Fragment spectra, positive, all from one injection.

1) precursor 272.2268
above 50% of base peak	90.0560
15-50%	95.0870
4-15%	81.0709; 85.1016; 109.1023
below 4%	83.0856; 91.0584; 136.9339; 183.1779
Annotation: No formula scored well. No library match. It comes off at 6.4 min.

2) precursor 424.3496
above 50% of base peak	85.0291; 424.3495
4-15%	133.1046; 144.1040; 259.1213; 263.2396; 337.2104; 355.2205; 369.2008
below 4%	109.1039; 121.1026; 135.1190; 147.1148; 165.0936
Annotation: Small ions: 85.0291 C4H5O2+. No formula scored well. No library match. It comes off at 6.8 min.

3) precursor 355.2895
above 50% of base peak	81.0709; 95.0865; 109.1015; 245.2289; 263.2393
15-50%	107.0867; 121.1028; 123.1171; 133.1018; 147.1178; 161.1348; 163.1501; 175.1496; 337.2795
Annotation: Mass differences fit H2O to 337.2795. Small ions: 133.1018 C10H13+, 123.1171 C9H15+, 109.1015 C8H13+, 95.0865 C7H11+, 81.0709 C6H9+. No formula scored well. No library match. It comes off at 7.5 min.

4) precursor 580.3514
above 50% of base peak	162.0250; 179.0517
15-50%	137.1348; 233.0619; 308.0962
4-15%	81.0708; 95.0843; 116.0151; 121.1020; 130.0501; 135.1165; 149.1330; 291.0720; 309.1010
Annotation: Small ions: 149.1330 C11H17+, 135.1165 C10H15+, 130.0501 C5H8NO3+, 121.1020 C9H13+, 81.0708 C6H9+. No formula scored well. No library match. It comes off at 6.4 min.

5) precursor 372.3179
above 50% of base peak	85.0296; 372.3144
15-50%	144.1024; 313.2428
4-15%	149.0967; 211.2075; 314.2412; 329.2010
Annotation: Mass differences fit C3H9N to 313.2428. Small ions: 149.0967 C10H13O+, 144.1024 C7H14NO2+. No formula scored well. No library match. It comes off at 6.3 min.

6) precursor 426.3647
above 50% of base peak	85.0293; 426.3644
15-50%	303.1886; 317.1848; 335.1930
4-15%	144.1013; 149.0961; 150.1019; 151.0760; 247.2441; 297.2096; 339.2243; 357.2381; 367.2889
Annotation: Mass differences fit C3H9N to 367.2889. Small ions: 151.0760 C9H11O2+, 85.0293 C4H5O2+. No formula scored well. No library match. It comes off at 7.2 min.

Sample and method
Species: Mus musculus
Acquired on: impact
Preparation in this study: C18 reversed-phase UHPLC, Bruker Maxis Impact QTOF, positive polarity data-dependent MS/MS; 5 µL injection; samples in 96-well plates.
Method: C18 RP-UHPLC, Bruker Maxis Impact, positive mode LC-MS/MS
